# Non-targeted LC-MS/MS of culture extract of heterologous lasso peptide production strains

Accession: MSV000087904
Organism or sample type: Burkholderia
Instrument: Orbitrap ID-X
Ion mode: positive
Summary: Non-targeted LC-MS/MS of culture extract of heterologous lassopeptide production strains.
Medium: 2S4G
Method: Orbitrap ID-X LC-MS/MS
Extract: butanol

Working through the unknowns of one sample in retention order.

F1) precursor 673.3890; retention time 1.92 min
strong (>30%): 145.097 [C6H13N2O2+] 189.087 [C7H13N2O4+] 215.139 [C10H19N2O3+]
medium (5-30%): 100.076 [C5H10NO+] 143.118 [C7H15N2O+] 315.203 359.193
Which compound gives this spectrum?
Tentative composition C29H53N8O10+. This ion alone may not settle the call.

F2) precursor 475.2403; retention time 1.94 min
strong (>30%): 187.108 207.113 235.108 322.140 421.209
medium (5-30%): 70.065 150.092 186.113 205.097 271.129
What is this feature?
Neutral losses: 3 H2O to 421.209. Fragments with one fitting formula: 150.092 C9H12NO+, 70.065 C4H8N+. Commonly read as 70.065 (proline immonium), though other structures fit. Tentative formulas, best first: C20H35N4O9+ (100% of fragment height). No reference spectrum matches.

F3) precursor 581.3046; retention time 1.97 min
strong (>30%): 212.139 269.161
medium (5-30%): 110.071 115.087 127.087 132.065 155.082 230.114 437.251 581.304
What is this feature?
Fragments with one fitting formula: 155.082 C7H11N2O2+, 132.065 C5H10NO3+, 127.087 C6H11N2O+, 115.087 C5H11N2O+, 110.071 C5H8N3+. Commonly read as 110.071 (histidine immonium), though other structures fit. Tentative formulas, best first: C25H41N8O8+ (100% of fragment height). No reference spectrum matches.

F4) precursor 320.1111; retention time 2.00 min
strong (>30%): 146.060 [C9H8NO+ (C5H11NaO5 lost)] 188.070 [C11H10NO2+ (C3H9NaO4 lost)]
medium (5-30%): 70.065 [C4H8N+] 86.096 [C5H12N+] 113.021 [C3H6NaO3+] 144.081 [C10H10N+ (C4H9NaO6 lost)] 171.050 173.128 230.079 [C11H13NNaO3+ (C3H6O3 lost)] 320.110 [precursor]
Best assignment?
Tentatively O=C(O)C(Cc1ccccc1)NCC(=O)C(O)C(O)CO (C14H19NO6, [M+Na]+). Likely class: Carboxylic acids and derivatives.
Candidates for C14H19NO6 [M+Na]+, with the chance of each: O=C(O)C(Cc1ccccc1)NCC(=O)C(O)C(O)CO: 65%; O=C(O)C(Cc1ccccc1)NC1OC(CO)C(O)C1O: 3%; O=C(O)C(Cc1ccccc1)NCC1(O)OCC(O)C1O: 3%; something else: 29%

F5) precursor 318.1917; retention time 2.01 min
strong (>30%): 70.065 [C4H8N+] 72.081 [C4H10N+] 86.060 [C4H8NO+] 86.096 [C5H12N+] 97.065 [C6H9O+] 98.060 [C5H8NO+] 109.065 [C7H9O+] 132.102 [C6H14NO2+ (C9H14O4 lost)]
medium (5-30%): 120.081 [C8H10N+ (C7H18O6 lost)] 159.092
Identity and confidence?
Likely formula C15H27NO6 ([M+H]+, ion C15H28NO6+). Likely class: Carboxylic acids and derivatives.

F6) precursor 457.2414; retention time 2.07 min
strong (>30%): 70.065 [C4H8N+] 86.096 [C5H12N+] 127.087 [C6H11N2O+] 155.082 [C7H11N2O2+]
medium (5-30%): 183.150 [C10H19N2O+] 240.171 [C12H22N3O2+] 250.155 [C13H20N3O2+] 268.166 [C13H22N3O3+ (C6H11N3O4 lost)] 325.188 [C15H25N4O4+ (C4H8N2O3 lost)] 457.241 [precursor]
What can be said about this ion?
Tentative composition C19H33N6O7+. The call may need more than this one scan.

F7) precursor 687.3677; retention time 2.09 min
strong (>30%): 171.077 [C7H11N2O3+] 229.119 [C10H17N2O4+] 343.161 361.172 399.188 [C17H27N4O7+]
medium (5-30%): 86.060 [C4H8NO+] 171.149 [C9H19N2O+] 173.092 [C7H13N2O3+] 256.166 [C12H22N3O3+] 272.125
What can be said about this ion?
Likely formula C29H50N8O11 ([M+H]+, ion C29H51N8O11+).
Candidates for C29H50N8O11 [M+H]+, with the chance of each: CC(C)CC(NC(=O)C(CC(=O)O)NC(=O)C(CC(N)=O)NC(=O)C(NC(=O)C(NC(=O)C(C)NC(=O)CN)C(C)C)C(C)C)C(=O)O: 38%; CC(C)CC(NC(=O)C(NC(=O)C(N)CC(N)=O)C(C)C)C(=O)NC(CCC(N)=O)C(=O)NC(CC(=O)O)C(=O)NC(C(=O)O)C(C)C: 6%; something else: 56%

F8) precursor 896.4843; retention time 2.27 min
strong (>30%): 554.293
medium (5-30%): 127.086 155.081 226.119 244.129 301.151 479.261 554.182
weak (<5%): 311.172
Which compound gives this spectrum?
Fragments with one fitting formula: 155.081 C7H11N2O2+, 127.086 C6H11N2O+. No confident formula. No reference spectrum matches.

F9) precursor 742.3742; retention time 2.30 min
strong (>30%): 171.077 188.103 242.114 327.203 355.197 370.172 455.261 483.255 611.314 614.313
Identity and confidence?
Fragments with one fitting formula: 171.077 C7H11N2O3+. No confident formula. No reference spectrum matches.

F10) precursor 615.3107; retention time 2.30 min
strong (>30%): 246.109 [C9H16N3O5+] 257.125 342.214 [C15H28N5O4+] 370.209 [C16H28N5O5+]
medium (5-30%): 86.060 [C4H8NO+] 86.096 [C5H12N+] 169.134 [C9H17N2O+] 171.076 [C7H11N2O3+] 197.128 [C10H17N2O2+] 229.130 [C9H17N4O3+]
Annotation?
Tentative composition C25H43N8O10+.

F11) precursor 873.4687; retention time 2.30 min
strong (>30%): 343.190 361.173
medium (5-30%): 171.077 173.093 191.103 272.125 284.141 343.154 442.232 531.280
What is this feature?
Fragments with one fitting formula: 173.093 C7H13N2O3+, 171.077 C7H11N2O3+. No confident formula. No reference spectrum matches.

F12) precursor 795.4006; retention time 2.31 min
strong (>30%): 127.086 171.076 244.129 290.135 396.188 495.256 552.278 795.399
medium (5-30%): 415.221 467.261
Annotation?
Fragments with one fitting formula: 171.076 C7H11N2O3+. No confident formula. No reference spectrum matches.

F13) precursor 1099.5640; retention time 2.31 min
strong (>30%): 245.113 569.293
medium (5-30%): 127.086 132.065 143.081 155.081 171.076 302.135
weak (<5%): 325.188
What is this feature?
Fragments with one fitting formula: 171.076 C7H11N2O3+, 143.081 C6H11N2O2+, 132.065 C5H10NO3+, 127.086 C6H11N2O+. No confident formula. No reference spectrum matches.

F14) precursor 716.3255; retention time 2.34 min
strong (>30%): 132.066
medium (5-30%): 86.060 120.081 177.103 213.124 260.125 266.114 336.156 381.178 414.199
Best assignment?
Fragments with one fitting formula: 132.066 C5H10NO3+, 120.081 C8H10N+, 86.060 C4H8NO+. No confident formula. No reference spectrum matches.

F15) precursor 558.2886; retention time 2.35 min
strong (>30%): 189.087 [C7H13N2O4+] 205.097 [C11H13N2O2+] 257.125 [C10H17N4O4+] 342.214 [C15H28N5O4+] 370.209 [C16H28N5O5+ (C7H12N2O4 lost)]
medium (5-30%): 86.096 [C5H12N+] 169.134 [C9H17N2O+] 197.129 [C10H17N2O2+] 233.093 [C12H13N2O3+] 268.166 [C13H22N3O3+]
Which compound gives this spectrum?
Likely formula C23H39N7O9 ([M+H]+, ion C23H40N7O9+).

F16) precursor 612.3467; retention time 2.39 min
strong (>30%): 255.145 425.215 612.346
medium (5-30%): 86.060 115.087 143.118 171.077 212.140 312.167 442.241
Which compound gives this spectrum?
Fragments with one fitting formula: 171.077 C7H11N2O3+, 143.118 C7H15N2O+, 115.087 C5H11N2O+, 86.060 C4H8NO+. No confident formula. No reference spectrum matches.

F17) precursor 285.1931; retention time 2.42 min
strong (>30%): 70.066 [C4H8N+] 86.097 [C5H12N+ (C8H13N3O3 lost)] 115.087 [C5H11N2O+ (C8H14N2O2 lost)]
medium (5-30%): 127.088 [C6H11N2O+ (C7H14N2O2 lost)] 143.119
Best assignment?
Tentative composition C13H25N4O3+.

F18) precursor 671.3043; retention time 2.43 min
strong (>30%): 132.066 [C5H10NO3+]
medium (5-30%): 86.060 [C4H8NO+] 120.081 [C8H10N+] 177.102 [C10H13N2O+] 229.119 [C10H17N2O4+] 336.155 [C16H22N3O5+]
Which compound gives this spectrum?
Likely formula C16H21N3O5 ([2M+H]+, ion C32H43N6O10+). Likely class: Carboxylic acids and derivatives. This ion alone may not settle the call.

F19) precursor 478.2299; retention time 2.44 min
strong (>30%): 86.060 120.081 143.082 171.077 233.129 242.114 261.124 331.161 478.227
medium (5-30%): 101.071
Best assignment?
Fragments with one fitting formula: 171.077 C7H11N2O3+, 143.082 C6H11N2O2+, 120.081 C8H10N+, 101.071 C4H9N2O+, 86.060 C4H8NO+. Commonly read as 120.081 (phenylalanine immonium), though other structures fit. Tentative formulas, best first: C22H32N5O7+ (97% of fragment height). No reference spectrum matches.

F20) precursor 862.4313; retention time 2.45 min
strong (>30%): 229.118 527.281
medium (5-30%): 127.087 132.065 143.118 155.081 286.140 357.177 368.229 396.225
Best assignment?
Fragments with one fitting formula: 155.081 C7H11N2O2+, 143.118 C7H15N2O+, 132.065 C5H10NO3+, 127.087 C6H11N2O+. No confident formula. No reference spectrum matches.

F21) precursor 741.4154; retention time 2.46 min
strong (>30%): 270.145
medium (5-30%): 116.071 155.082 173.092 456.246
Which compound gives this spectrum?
Fragments with one fitting formula: 173.092 C7H13N2O3+, 155.082 C7H11N2O2+, 116.071 C5H10NO2+. No confident formula. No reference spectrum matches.

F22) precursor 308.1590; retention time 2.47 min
strong (>30%): 195.074 [C7H12N2NaO3+ (C6H11NO lost)]
medium (5-30%): 98.021 [C2H5NNaO2+] 120.081 [C8H10N+ (C5H13N2NaO4 lost)] 308.158 [precursor]
weak (<5%): 84.081 [C5H10N+]
What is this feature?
Likely formula C13H23N3O4 ([M+Na]+, ion C13H23N3NaO4+).

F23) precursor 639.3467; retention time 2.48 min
strong (>30%): 127.087 [C6H11N2O+] 155.082 [C7H11N2O2+] 286.176
medium (5-30%): 86.096 [C5H12N+] 229.155 [C11H21N2O3+] 269.150 354.177
weak (<5%): 326.183 [C14H24N5O4+]
Best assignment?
Tentative composition C28H47N8O9+.

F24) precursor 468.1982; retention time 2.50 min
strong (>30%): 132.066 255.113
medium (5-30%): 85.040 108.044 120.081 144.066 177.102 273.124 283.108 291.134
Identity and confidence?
Fragments with one fitting formula: 144.066 C6H10NO3+, 132.066 C5H10NO3+, 120.081 C8H10N+, 108.044 C6H6NO+, 85.040 C3H5N2O+. Tentative formulas, best first: C21H30N3O9+ (91% of fragment height). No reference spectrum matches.

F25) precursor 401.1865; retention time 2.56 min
strong (>30%): 70.065 [C4H8N+] 213.124 [C10H17N2O3+ (C7H12N2O2S lost)]
medium (5-30%): 116.071 [C5H10NO2+] 127.087 [C6H11N2O+] 155.082 [C7H11N2O2+] 270.145 [C12H20N3O4+ (C5H9NOS lost)] 286.122 [C12H20N3O3S+ (C5H9NO2 lost)]
Which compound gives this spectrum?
Likely formula C17H28N4O5S ([M+H]+, ion C17H29N4O5S+).
Candidates for C17H28N4O5S [M+H]+, with the chance of each: CSCCC(N)C(=O)NCC(=O)N1CCCC1C(=O)N1CCCC1C(=O)O (in silico): 9%; CSCCC(NC(=O)CN)C(=O)N1CCCC1C(=O)N1CCCC1C(=O)O (in silico): 5%; something else: 86%

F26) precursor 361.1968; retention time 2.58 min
strong (>30%): 200.129 [C10H18NO3+ (C6H11NO4 lost)]
medium (5-30%): 86.097 [C5H12N+] 116.071 [C5H10NO2+] 164.107 [C10H14NO+ (C6H15NO6 lost)] 166.123 [C10H16NO+ (C6H13NO6 lost)] 182.118 [C10H16NO2+ (C6H13NO5 lost)] 218.139 [C10H20NO4+ (C6H9NO3 lost)] 229.155 [C11H21N2O3+ (C5H8O4 lost)] 307.166 [C16H23N2O4+ (3 H2O lost)] 325.176 [C16H25N2O5+ (2 H2O lost)]
What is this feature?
Likely formula C16H28N2O7 ([M+H]+, ion C16H29N2O7+). Likely class: Carboxylic acids and derivatives.

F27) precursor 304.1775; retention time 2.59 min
strong (>30%): 98.060 [C5H8NO+] 217.134 [C13H17N2O+ (C2H5N3O lost)] 245.129 [C14H17N2O2+ (CH5N3 lost)]
medium (5-30%): 60.056 70.065 [C4H8N+] 91.054 [C7H7+] 120.081 [C8H10N+ (C7H12N4O2 lost)] 175.087 [C10H11N2O+ (C5H11N3O lost)] 200.107 [C13H14NO+ (C2H8N4O lost)] 304.178 [precursor]
Identity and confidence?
Likely N=C(N)NCCCC1NC(=O)C(Cc2ccccc2)NC1=O or a close isomer (C15H21N5O2, [M+H]+). Likely class: Carboxylic acids and derivatives.
Candidates for C15H21N5O2 [M+H]+, with the chance of each: N=C(N)NCCCC1NC(=O)C(Cc2ccccc2)NC1=O: 74%; something else: 26%

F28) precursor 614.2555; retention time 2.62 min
strong (>30%): 127.087 [C6H11N2O+] 302.135 359.156 [C14H23N4O7+] 614.253 [precursor]
medium (5-30%): 155.082 [C7H11N2O2+] 227.103 [C10H15N2O4+] 284.125 440.191 458.224 511.226 [C23H32N6NaO6+ (C3H5NO3 lost)]
What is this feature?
Likely formula C26H37N7O9 ([M+Na]+, ion C26H37N7NaO9+). A better scan would help confirm this.
Candidates for C26H37N7O9 [M+Na]+, with the chance of each: CC(NC(=O)CNC(=O)C1CC(O)CN1C(=O)C(Cc1ccccc1)NC(=O)CN)C(=O)NC(C)C(=O)NCC(=O)O (in silico): 10%; something else: 90%

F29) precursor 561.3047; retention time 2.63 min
strong (>30%): 127.087 [C6H11N2O+] 155.082 [C7H11N2O2+] 279.135 336.157
medium (5-30%): 208.109 [C10H14N3O2+] 226.119 [C10H16N3O3+] 244.166 [C11H22N3O3+] 283.141 301.189 414.237
Annotation?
Tentative composition C27H41N6O7+.

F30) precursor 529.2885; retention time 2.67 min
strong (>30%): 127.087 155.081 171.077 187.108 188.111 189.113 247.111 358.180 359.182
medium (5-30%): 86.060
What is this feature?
Fragments with one fitting formula: 171.077 C7H11N2O3+, 155.081 C7H11N2O2+, 127.087 C6H11N2O+, 86.060 C4H8NO+. No confident formula. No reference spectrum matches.

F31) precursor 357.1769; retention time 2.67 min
strong (>30%): 70.065 [C4H8N+] 229.156 [C11H21N2O3+ (C4H4N2O3 lost)]
medium (5-30%): 127.087 [C6H11N2O+] 183.150 [C10H19N2O+ (C5H6N2O5 lost)]
weak (<5%): 155.082 [C7H11N2O2+] 187.108 [C8H15N2O3+ (C7H10N2O3 lost)]
Which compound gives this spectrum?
Likely formula C15H24N4O6 ([M+H]+, ion C15H25N4O6+). A better scan would help confirm this.
Candidates for C15H24N4O6 [M+H]+, with the chance of each: CC(NC(=O)C1CCCN1C(=O)CNC(=O)C1CC(O)CN1)C(=O)O (in silico): 13%; something else: 87%

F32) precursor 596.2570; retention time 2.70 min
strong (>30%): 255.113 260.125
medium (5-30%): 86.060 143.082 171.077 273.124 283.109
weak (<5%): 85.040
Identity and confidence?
Fragments with one fitting formula: 171.077 C7H11N2O3+, 143.082 C6H11N2O2+, 86.060 C4H8NO+. No confident formula. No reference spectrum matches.

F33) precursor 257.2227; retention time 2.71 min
strong (>30%): 140.144 [C9H18N+ (C5H11NO2 lost)] 199.181 [C11H23N2O+ (C3H6O lost)]
medium (5-30%): 69.070 [C5H9+ (C9H20N2O2 lost)] 70.065 [C4H8N+ (C10H21NO2 lost)] 72.081 [C4H10N+ (C10H19NO2 lost)] 84.081 [C5H10N+ (C9H19NO2 lost)] 86.096 [C5H12N+ (C9H17NO2 lost)] 128.107 [C7H14NO+ (C7H15NO lost)] 140.071 [C7H10NO2+ (C7H19N lost)] 183.092
What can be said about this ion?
Likely formula C14H28N2O2 ([M+H]+, ion C14H29N2O2+).

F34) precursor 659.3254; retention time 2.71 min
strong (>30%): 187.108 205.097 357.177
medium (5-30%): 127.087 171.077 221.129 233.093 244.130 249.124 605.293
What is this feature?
Neutral losses: 3 H2O to 605.293. Fragments with one fitting formula: 171.077 C7H11N2O3+, 127.087 C6H11N2O+. No confident formula. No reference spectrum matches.
